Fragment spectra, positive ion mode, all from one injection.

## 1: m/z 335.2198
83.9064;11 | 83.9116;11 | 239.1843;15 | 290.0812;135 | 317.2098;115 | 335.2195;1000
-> Tentative composition C18H32NaO4+. Eluted at 372 s.

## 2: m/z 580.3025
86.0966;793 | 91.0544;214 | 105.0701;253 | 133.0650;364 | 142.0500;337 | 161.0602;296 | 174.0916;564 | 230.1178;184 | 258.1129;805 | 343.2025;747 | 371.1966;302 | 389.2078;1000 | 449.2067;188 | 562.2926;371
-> Ion C32H42N3O7+, likely [M+H]+ of C32H41N3O7; structure open. Estimated probability 0.85. Eluted at 412 s.
Peak formulas, by exact mass: 86.0966 C5H12N+ | 91.0544 C7H7+ | 105.0701 C8H9+ | 133.0650 C9H9O+ | 142.0500 C6H8NO3+ | 161.0602 C10H9O2+ | 174.0916 C11H12NO+ | 230.1178 C14H16NO2+ | 258.1129 C15H16NO3+ | 343.2025 C20H27N2O3+ | 371.1966 C21H27N2O4+ | 389.2078 C21H29N2O5+ | 449.2067 C26H29N2O5+ | 562.2926 C32H40N3O6+ (loss of H2O)

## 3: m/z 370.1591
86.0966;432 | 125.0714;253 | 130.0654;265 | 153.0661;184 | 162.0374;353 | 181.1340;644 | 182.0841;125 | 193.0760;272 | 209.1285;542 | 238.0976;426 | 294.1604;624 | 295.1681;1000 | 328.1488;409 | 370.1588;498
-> Losses from the precursor: C2H2O to 328.1488. Formula candidates: C20H24N3O2S+ 0.85. The first would be C20H23N3O2S as [M+H]+. Assuming C20H24N3O2S+: main product ions: 328.1488 C18H22N3OS+, 294.1604 C18H20N3O+, 238.0976 C14H12N3O+, 209.1285 C11H17N2O2+, 193.0760 C13H9N2+, 181.1340 C10H17N2O+, 162.0374 C9H8NS+, 153.0661 C7H9N2O2+, 130.0654 C9H8N+, 125.0714 C6H9N2O+, 86.0966 C5H12N+. Eluted at 450 s.

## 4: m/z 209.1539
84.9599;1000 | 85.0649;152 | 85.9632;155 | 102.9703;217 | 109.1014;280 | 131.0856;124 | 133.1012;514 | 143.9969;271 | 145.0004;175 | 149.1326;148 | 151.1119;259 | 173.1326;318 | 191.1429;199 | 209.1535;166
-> The ion is C13H21O2+. A better scan would help confirm this. Estimated probability 0.97. Eluted at 450 s.
Peak formulas, by exact mass: 85.0649 C5H9O+ | 109.1014 C8H13+ | 131.0856 C10H11+ (loss of C3H10O2) | 133.1012 C10H13+ (loss of C3H8O2) | 149.1326 C11H17+ (loss of C2H4O2) | 151.1119 C10H15O+ (loss of C3H6O) | 173.1326 C13H17+ (loss of 2 H2O) | 191.1429 C13H19O+ (loss of H2O) | 209.1535 C13H21O2+ precursor

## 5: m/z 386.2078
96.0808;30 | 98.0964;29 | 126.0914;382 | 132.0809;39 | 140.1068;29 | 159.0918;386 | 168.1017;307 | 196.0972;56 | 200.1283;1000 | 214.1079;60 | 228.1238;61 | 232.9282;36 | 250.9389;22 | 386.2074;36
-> Tentative composition C21H28N3O4+. Estimated probability 0.51. Eluted at 453 s.
Peak formulas, by exact mass: 126.0914 C7H12NO+ | 159.0918 C10H11N2+ | 168.1017 C9H14NO2+ | 196.0972 C10H14NO3+ | 200.1283 C10H18NO3+ | 214.1079 C10H16NO4+ | 228.1238 C11H18NO4+ | 386.2074 C21H28N3O4+ precursor

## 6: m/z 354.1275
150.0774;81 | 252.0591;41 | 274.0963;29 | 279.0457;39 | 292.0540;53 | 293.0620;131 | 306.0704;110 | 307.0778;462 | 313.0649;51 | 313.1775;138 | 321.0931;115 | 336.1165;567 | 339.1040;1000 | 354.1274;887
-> Ion C19H20N3O2S+, likely [M+H]+ of C19H19N3O2S; structure open. Estimated probability 0.75. Eluted at 457 s.
Peak formulas, by exact mass: 252.0591 C14H10N3S+ | 292.0540 C16H10N3OS+ (loss of C3H10O) | 293.0620 C16H11N3OS+• | 306.0704 C17H12N3OS+ (loss of C2H8O) | 321.0931 C18H15N3OS+• | 336.1165 C19H18N3OS+ (loss of H2O) | 339.1040 C18H17N3O2S+• | 354.1274 C19H20N3O2S+ precursor

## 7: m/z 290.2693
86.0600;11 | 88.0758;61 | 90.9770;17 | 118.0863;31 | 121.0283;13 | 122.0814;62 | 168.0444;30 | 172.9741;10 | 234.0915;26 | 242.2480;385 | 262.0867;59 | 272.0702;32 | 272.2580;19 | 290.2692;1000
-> Ion C16H36NO3+, likely [M+H]+ of C16H35NO3; structure open. Likely class: Organonitrogen compounds. Estimated probability 0.77. Eluted at 459 s.
Peak formulas, by exact mass: 88.0758 C4H10NO+ | 118.0863 C5H12NO2+ | 122.0814 C4H12NO3+ | 242.2480 C15H32NO+ (loss of CH4O2) | 272.2580 C16H34NO2+ (loss of H2O) | 290.2692 C16H36NO3+ precursor
Possible structures for C16H35NO3 [M+H]+ (probability): N,N-bis(2-hydroxyethyl)dodecan-1-amine oxide, CCCCCCCCCCCC[N+]([O-])(CCO)CCO: 0.30 | not listed: 0.70

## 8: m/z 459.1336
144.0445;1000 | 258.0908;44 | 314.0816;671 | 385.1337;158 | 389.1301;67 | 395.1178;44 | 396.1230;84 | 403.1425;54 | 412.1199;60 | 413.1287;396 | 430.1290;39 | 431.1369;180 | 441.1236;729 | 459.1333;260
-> Losses from the precursor: H2O to 441.1236, CH2O2 to 413.1287, C2H2O3 to 385.1337. Formula candidates: C21H23N4O6S+ 0.42. Eluted at 468 s.

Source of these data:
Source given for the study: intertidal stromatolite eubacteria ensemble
Mass spectrometer: Q Exactive
Preparation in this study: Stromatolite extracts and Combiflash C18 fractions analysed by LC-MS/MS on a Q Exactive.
Flag: 10
Material: stromatolite
Setting: intertidal pool
Study: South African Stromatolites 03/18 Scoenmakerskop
